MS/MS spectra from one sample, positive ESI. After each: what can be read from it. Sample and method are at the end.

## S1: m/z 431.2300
81.0702:230[C6H9+] 93.0702:117[C7H9+] 95.0857:207[C7H11+] 97.1014:222[C7H13+] 99.0442:176[C5H7O2+] 105.0701:112[C8H9+] 107.0856:175[C8H11+] 123.0806:513 125.0963:449 141.0911:146[C8H13O2+] 151.0755:113[C9H11O2+] 187.0965:144[C9H15O4+] 189.1124:327[C9H17O4+] 209.1179:141[C12H17O3+] 227.1283:999[C12H19O4+] 243.1233:118[C12H19O5+] 245.1381:167[C12H21O5+] 413.2178:265[C21H33O8+ (H2O lost)]
Result: Tentative composition C21H35O9+. Eluted at 3.8 min.

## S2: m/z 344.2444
81.0702:316[C6H9+] 93.0701:384[C7H9+] 95.0857:403[C7H11+] 99.0441:372[C5H7O2+] 99.0805:315[C6H11O+] 107.0857:384[C8H11+] 123.0807:335 131.0855:265[C10H11+] 135.0807:298[C9H11O+] 151.1120:389[C10H15O+] 153.0912:415[C9H13O2+] 157.1227:323[C9H17O2+] 163.1121:297[C11H15O+] 191.1067:489 209.1176:569 273.1846:389[C18H25O2+ (H9NO3 lost)] 291.1953:999[C18H27O3+ (2 H2O + NH3 lost)] 309.2053:571[C18H29O4+ (H2O + NH3 lost)]
Result: C18H34NO5+; most likely C18H30O5 as [M+NH4]+. No structure assigned. (p = 0.77). Eluted at 3.8 min.

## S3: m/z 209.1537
71.0496:288[C4H7O+] 84.9600:999 93.0701:284[C7H9+] 99.0443:422[C5H7O2+] 102.9705:260 106.0415:179[C7H6O+•] 107.0858:233[C8H11+] 109.0650:195[C7H9O+] 121.0649:239[C8H9O+ (C5H12O lost)] 121.1013:175 123.0806:585 133.1013:332 143.9971:390 149.0600:330 151.1121:394[C10H15O+ (C3H6O lost)] 153.0912:221[C9H13O2+ (C4H8 lost)] 177.0550:201 209.1535:215[precursor]
Result: C13H21O2+; most likely C13H20O2 as [M+H]+. No structure assigned. (p = 0.77). Eluted at 3.8 min.
Possible structures for C13H20O2 [M+H]+ (probability): CC(=O)C=CC12OC1(C)CCCC2(C)C: 0.24; hydroxy-beta-ionone, CC(=O)C=CC1=C(C)CC(O)CC1(C)C: 0.09; something else: 0.67

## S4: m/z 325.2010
71.0496:480[C4H7O+] 81.0702:408[C6H9+] 83.0494:483[C5H7O+] 87.0443:568[C4H7O2+] 93.0701:313[C7H9+] 95.0856:444[C7H11+] 99.0442:999[C5H7O2+] 107.0858:461[C8H11+] 109.0650:433[C7H9O+] 109.1014:325[C8H13+] 121.1013:284 123.0805:422 125.0963:346 133.1015:392 149.0963:372[C10H13O+] 289.1800:522[C18H25O3+ (2 H2O lost)] 307.1897:440[C18H27O4+ (H2O lost)] 325.1992:458[precursor]
Result: Ion formula C18H29O5+; adduct and structure open. A better scan would help confirm this. (p = 0.97). Eluted at 3.8 min.

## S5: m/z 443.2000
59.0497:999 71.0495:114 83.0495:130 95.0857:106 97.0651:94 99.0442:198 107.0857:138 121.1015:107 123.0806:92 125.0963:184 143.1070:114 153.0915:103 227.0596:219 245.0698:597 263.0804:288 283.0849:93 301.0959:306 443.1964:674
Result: Fragments with one fitting formula: 143.1070 C8H15O2+, 107.0857 C8H11+, 97.0651 C6H9O+, 95.0857 C7H11+, 83.0495 C5H7O+, 71.0495 C4H7O+, 59.0497 C3H7O+. Ranked ion formulas (unconfirmed): C24H31N2O4S+ (score 0.43, explains 93%). Eluted at 3.8 min.

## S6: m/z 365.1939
71.0498:124[C4H7O+] 80.0235:97 81.0702:149[C6H9+] 93.0699:110[C7H9+] 95.0494:106[C6H7O+] 95.0857:149[C7H11+] 99.0442:132[C5H7O2+] 107.0859:154[C8H11+] 109.0652:124[C7H9O+] 119.0861:104[C9H11+] 123.0418:210 123.0804:101 125.0962:154 133.1014:106 135.0809:107[C9H11O+] 166.0962:112 347.1819:96 365.1940:999[precursor]
Result: Tentative composition C20H29O6+. A better scan would help confirm this. (p = 0.90). Eluted at 3.8 min.

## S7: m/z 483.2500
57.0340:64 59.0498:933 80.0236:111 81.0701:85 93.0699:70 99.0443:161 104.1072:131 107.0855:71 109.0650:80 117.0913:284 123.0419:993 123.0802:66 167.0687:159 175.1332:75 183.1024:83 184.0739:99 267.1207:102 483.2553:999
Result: Fragments with one fitting formula: 117.0913 C6H13O2+, 107.0855 C8H11+, 104.1072 C5H14NO+, 99.0443 C5H7O2+, 93.0699 C7H9+, 81.0701 C6H9+, 80.0236 C3H2N3+, 59.0498 C3H7O+, 57.0340 C3H5O+. Eluted at 3.8 min.

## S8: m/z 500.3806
57.0341:63[C3H5O+] 59.0497:999[C3H7O+] 71.0496:21 83.0858:33 89.0599:55[C4H9O2+] 99.0442:49[C5H7O2+] 99.0807:23 115.0756:30 117.0912:434[C6H13O2+] 133.0862:36 175.1332:157[C9H19O3+] 233.1748:51[C12H25O4+] 447.3466:34
Result: [M+NH4]+ of C24H50O9, probably PPG (8), CC(O)COC(C)COC(C)COC(C)COC(C)COC(C)COC(C)COC(C)CO. Class: Organooxygen compounds. (p = 0.71). Eluted at 3.8 min.
Possible structures for C24H50O9 [M+NH4]+ (probability): PPG (8), CC(O)COC(C)COC(C)COC(C)COC(C)COC(C)COC(C)COC(C)CO: 0.71; CC(O)COC(C)COC(C)COC(C)COCC(C)OCC(C)OCC(C)OCC(C)O: 0.06; something else: 0.23

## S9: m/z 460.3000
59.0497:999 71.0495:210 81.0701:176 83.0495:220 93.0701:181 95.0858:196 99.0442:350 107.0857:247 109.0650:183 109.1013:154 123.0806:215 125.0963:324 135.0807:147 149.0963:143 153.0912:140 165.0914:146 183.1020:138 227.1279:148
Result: Fragments with one fitting formula: 109.1013 C8H13+, 109.0650 C7H9O+, 107.0857 C8H11+, 95.0858 C7H11+, 93.0701 C7H9+, 83.0495 C5H7O+, 81.0701 C6H9+, 71.0495 C4H7O+, 59.0497 C3H7O+. Eluted at 3.9 min.

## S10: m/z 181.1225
56.9654:161 81.0702:30[C6H9+] 93.0701:55[C7H9+ (C4H8O2 lost)] 95.0857:68[C7H11+ (C4H6O2 lost)] 97.9915:56 107.0857:113[C8H11+ (C3H6O2 lost)] 116.0021:55 121.0650:34[C8H9O+ (C3H8O lost)] 121.1014:97 123.0808:29 125.0597:24[C7H9O2+ (C4H8 lost)] 135.0806:33[C9H11O+ (C2H6O lost)] 135.1170:224[C10H15+ (CH2O2 lost)] 139.0756:40[C8H11O2+ (C3H6 lost)] 145.1014:53[C11H13+ (2 H2O lost)] 163.0757:23 163.1121:170[C11H15O+ (H2O lost)] 181.1226:999[precursor]
Result: [M+H]+ of C11H16O2, probably Dihydroactinidiolide, CC1(C)CCCC2(C)OC(=O)C=C12. (p = 0.80). Eluted at 3.9 min.
Possible structures for C11H16O2 [M+H]+ (probability): Dihydroactinidiolide, CC1(C)CCCC2(C)OC(=O)C=C12: 0.80; something else: 0.20

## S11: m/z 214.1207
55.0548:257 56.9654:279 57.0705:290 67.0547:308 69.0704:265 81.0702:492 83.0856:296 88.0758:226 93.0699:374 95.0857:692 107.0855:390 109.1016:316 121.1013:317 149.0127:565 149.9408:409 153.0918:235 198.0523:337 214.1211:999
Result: Fragments with one fitting formula: 153.0918 C9H13O2+, 109.1016 C8H13+, 107.0855 C8H11+, 95.0857 C7H11+, 93.0699 C7H9+, 88.0758 C4H10NO+, 83.0856 C6H11+, 81.0702 C6H9+, 69.0704 C5H9+, 67.0547 C5H7+, 57.0705 C4H9+, 55.0548 C4H7+. Eluted at 3.9 min.

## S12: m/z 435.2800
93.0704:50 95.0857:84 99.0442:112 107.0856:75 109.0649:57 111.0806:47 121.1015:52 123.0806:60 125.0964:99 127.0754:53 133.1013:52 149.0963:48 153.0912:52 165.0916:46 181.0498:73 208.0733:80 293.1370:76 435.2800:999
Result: Fragments with one fitting formula: 107.0856 C8H11+, 95.0857 C7H11+, 93.0704 C7H9+. Eluted at 3.9 min.

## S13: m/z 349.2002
67.0546:74[C5H7+] 71.0495:97[C4H7O+] 81.0702:114[C6H9+] 85.0650:109[C5H9O+] 93.0702:117[C7H9+] 95.0857:118[C7H11+] 99.0442:248[C5H7O2+] 107.0857:106[C8H11+] 109.0651:171[C7H9O+] 109.1012:117[C8H13+] 123.0805:103 125.0963:77 137.0960:76[C9H13O+] 165.0912:106[C10H13O2+] 173.1176:134[C9H17O3+] 183.1020:85[C10H15O3+] 331.1910:76[C20H27O4+ (H2O lost)] 349.1998:999[precursor]
Result: Ion formula C20H29O5+; adduct and structure open. A better scan would help confirm this. (p = 0.97). Eluted at 3.9 min.

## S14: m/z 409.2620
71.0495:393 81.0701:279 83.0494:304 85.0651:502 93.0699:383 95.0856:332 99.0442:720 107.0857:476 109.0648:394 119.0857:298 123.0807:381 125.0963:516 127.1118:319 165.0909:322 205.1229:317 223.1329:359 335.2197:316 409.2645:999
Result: Ranked ion formulas (unconfirmed): C20H41O6S+ (score 0.88, explains 95%). The first would be C20H40O6S as [M+H]+. Under C20H41O6S+: fragment formulas: 223.1329 C13H19O3+, 205.1229 C13H17O2+, 165.0909 C10H13O2+, 127.1118 C8H15O+, 119.0857 C9H11+, 109.0648 C7H9O+, 107.0857 C8H11+, 99.0442 C5H7O2+, 95.0856 C7H11+, 93.0699 C7H9+, 85.0651 C5H9O+, 83.0494 C5H7O+, 81.0701 C6H9+, 71.0495 C4H7O+. Eluted at 3.9 min.

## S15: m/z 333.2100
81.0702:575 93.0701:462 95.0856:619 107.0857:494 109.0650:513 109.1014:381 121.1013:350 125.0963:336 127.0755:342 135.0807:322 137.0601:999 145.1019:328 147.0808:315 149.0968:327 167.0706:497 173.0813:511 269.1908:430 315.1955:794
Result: Fragments with one fitting formula: 145.1019 C11H13+, 109.1014 C8H13+, 107.0857 C8H11+, 95.0856 C7H11+, 93.0701 C7H9+, 81.0702 C6H9+. Eluted at 3.9 min.

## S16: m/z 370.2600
81.0701:344[C6H9+] 93.0701:335[C7H9+] 95.0857:354[C7H11+] 99.0441:341[C5H7O2+] 107.0857:358[C8H11+] 109.1014:299[C8H13+] 119.0858:269[C9H11+] 121.1015:324 123.1170:407[C9H15+] 133.1013:278 201.1638:285[C15H21+] 209.1173:924[C12H17O3+] 211.1489:305 253.1950:334[C19H25+] 271.2057:538[C19H27O+ (CH9NO4 lost)] 299.1999:278[C20H27O2+ (H9NO3 lost)] 317.2110:999[C20H29O3+ (2 H2O + NH3 lost)] 353.1964:264
Result: Tentative composition C20H36NO5+. (p = 0.59). Eluted at 3.9 min.

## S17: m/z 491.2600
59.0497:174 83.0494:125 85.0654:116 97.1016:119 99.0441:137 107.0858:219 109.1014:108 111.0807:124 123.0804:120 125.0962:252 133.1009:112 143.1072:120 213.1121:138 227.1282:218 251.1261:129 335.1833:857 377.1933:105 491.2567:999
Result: Fragments with one fitting formula: 143.1072 C8H15O2+, 111.0807 C7H11O+, 109.1014 C8H13+, 107.0858 C8H11+, 97.1016 C7H13+, 85.0654 C5H9O+, 83.0494 C5H7O+, 59.0497 C3H7O+. Ranked ion formulas (unconfirmed): C22H39N2O10+ (score 0.30, explains 95%). Eluted at 3.9 min.

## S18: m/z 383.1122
81.0703:90[C6H9+] 93.0702:82[C7H9+] 95.0855:80[C7H11+] 99.0443:179[C5H7O2+] 107.0857:96[C8H11+] 109.0651:68[C7H9O+] 121.1013:73 123.0806:79 125.0964:72 137.0963:76[C9H13O+] 192.1385:220 249.0916:76[C17H13O2+] 265.0861:75[C17H13O3+] 277.0858:214[C18H13O3+] 305.0803:545[C19H13O4+ (C2H6O3 lost)] 321.0750:130[C19H13O5+ (C2H6O2 lost)] 323.0906:104[C19H15O5+ (C2H4O2 lost)] 383.1131:999[precursor]
Result: Tentative composition C21H19O7+. (p = 0.78). Eluted at 3.9 min.

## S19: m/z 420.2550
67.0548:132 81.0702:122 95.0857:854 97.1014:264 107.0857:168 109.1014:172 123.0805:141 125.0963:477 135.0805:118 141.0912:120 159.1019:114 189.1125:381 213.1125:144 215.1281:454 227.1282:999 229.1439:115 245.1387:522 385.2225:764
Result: Fragments with one fitting formula: 159.1019 C8H15O3+, 109.1014 C8H13+, 107.0857 C8H11+, 97.1014 C7H13+, 95.0857 C7H11+, 81.0702 C6H9+, 67.0548 C5H7+. Eluted at 3.9 min.

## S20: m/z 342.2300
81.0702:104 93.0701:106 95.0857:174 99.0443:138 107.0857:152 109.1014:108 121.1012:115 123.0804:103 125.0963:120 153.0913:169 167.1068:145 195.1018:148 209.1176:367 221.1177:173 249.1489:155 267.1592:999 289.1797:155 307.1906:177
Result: Fragments with one fitting formula: 109.1014 C8H13+, 107.0857 C8H11+, 99.0443 C5H7O2+, 95.0857 C7H11+, 93.0701 C7H9+, 81.0702 C6H9+. Eluted at 3.9 min.

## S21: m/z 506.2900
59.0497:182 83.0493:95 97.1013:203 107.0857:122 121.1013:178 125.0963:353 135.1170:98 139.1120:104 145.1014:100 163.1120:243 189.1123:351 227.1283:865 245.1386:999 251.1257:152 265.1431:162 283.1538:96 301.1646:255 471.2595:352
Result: Fragments with one fitting formula: 145.1014 C11H13+, 139.1120 C9H15O+, 135.1170 C10H15+, 107.0857 C8H11+, 97.1013 C7H13+, 83.0493 C5H7O+, 59.0497 C3H7O+. Eluted at 3.9 min.

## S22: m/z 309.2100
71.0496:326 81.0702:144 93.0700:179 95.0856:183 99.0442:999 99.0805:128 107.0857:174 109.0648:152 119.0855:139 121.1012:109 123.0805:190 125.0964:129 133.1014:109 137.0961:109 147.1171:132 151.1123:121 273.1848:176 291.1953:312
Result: Fragments with one fitting formula: 147.1171 C11H15+, 119.0855 C9H11+, 107.0857 C8H11+, 95.0856 C7H11+, 93.0700 C7H9+, 81.0702 C6H9+, 71.0496 C4H7O+. Eluted at 3.9 min.

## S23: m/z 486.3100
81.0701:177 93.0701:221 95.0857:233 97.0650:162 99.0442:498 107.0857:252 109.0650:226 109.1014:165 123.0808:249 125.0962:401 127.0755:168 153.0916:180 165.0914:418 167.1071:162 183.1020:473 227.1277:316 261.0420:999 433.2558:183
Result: Fragments with one fitting formula: 109.1014 C8H13+, 109.0650 C7H9O+, 107.0857 C8H11+, 97.0650 C6H9O+, 95.0857 C7H11+, 93.0701 C7H9+, 81.0701 C6H9+. Eluted at 3.9 min.

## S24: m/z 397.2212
55.0548:158[C4H7+] 67.0547:205[C5H7+] 81.0701:166[C6H9+] 83.0858:205[C6H11+] 93.0701:168[C7H9+] 97.1014:674[C7H13+] 107.0857:289[C8H11+] 109.1014:181[C8H13+] 125.0963:999 135.0805:153[C9H11O+] 153.0913:293[C9H13O2+] 171.1021:169[C9H15O3+] 175.0393:215[C10H7O3+] 189.1124:771[C9H17O4+] 227.1281:457[C12H19O4+] 245.1166:275 245.1386:220[C12H21O5+] 397.2216:725[precursor]
Result: Tentative composition C19H34NaO7+. Another ion of the same compound would help confirm this. (p = 0.66). Eluted at 3.9 min.

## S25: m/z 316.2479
59.0497:614[C3H7O+] 71.0860:999[C5H11+] 81.0701:472[C6H9+] 93.0700:650[C7H9+] 95.0856:546[C7H11+] 99.0443:287[C5H7O2+] 99.0806:717[C6H11O+] 111.0807:329[C7H11O+] 117.0700:411[C9H9+] 125.0965:267 131.0857:348[C10H11+] 143.0856:594[C11H11+] 157.1014:351[C12H13+] 185.0956:366 203.1071:838 269.1892:430 297.1843:692 298.1874:284
Result: Tentative composition C17H34NO4+. (p = 0.59). Eluted at 3.9 min.

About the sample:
Species: Homo sapiens
Instrument: Q Exactive
This injection: method: C18 positive ESI, Q Exactive; extract: ethanol-water (9:1); material: nasal cavity; clinical group: healthy
Project: Amerindians UrbanizationGradient
Accession: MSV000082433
